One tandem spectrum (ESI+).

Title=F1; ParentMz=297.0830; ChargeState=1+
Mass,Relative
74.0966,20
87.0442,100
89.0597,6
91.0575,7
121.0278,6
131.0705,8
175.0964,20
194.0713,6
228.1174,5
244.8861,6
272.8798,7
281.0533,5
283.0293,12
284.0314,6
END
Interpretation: Small ions: 89.0597 C4H9O2+, 87.0442 C4H7O2+, 74.0966 C4H12N+. tR 3 s.

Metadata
MS platform: Q Exactive
Study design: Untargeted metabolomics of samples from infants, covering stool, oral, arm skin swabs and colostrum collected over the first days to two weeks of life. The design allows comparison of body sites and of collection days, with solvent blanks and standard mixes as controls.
Sample metadata: method: C18 reverse phase, positive ESI, Q Exactive; run type: medium control; extract: ethanol-water (9:1)
MassIVE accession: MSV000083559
